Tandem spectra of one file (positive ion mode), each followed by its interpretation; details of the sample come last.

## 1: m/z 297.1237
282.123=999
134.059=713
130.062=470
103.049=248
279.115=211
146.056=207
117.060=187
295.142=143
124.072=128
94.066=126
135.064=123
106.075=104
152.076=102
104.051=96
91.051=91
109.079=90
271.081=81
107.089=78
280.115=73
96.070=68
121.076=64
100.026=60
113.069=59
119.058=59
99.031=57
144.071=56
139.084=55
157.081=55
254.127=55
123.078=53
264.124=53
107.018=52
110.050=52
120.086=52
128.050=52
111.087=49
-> Neutral losses: C6H12O6 to 117.060. Low-mass fragments fit 94.066 C6H8N+. No confident formula. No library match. Observed at 7.5 min.

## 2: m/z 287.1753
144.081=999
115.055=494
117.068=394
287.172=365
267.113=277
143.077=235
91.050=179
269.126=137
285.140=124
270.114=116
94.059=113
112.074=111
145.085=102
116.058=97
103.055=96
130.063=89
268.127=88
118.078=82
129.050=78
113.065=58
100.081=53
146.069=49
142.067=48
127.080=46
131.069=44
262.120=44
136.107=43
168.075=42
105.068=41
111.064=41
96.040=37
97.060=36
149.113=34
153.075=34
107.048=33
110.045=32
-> Ion C17H23N2O2+, likely [M+H]+ of C17H22N2O2; structure open. Observed at 7.5 min.
Fragment ions: 91.050 C2H7N2O2+; 103.055 C8H7+; 105.068 C8H9+; 112.074 C6H10NO+; 115.055 C9H7+; 117.068 C9H9+; 144.081 C10H10N+; 287.172 C17H23N2O2+ precursor

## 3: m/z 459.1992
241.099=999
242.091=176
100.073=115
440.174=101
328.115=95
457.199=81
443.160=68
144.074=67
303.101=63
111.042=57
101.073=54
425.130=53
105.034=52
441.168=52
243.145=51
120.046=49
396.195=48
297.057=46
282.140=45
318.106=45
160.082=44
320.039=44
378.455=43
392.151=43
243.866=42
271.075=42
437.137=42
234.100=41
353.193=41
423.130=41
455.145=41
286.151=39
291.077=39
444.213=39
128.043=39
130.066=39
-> No confident formula. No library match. Observed at 7.4 min.

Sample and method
Sample origin: Bacillus
Acquired on: micrOTOF-Q II
Study design: Marine bacteria isolates were grown in A1 liquid medium and extracted with ethyl acetate for molecular networking. Isolates are annotated with insecticidal and cytotoxic activity and origin.
This injection: insecticidal activity class: C; method: C18 reverse phase, ESI positive, micrOTOF-Q II; setting: marine, Antarctica; medium: A1 liquid medium; extract: ethyl acetate; material: bacterial culture extract
Title: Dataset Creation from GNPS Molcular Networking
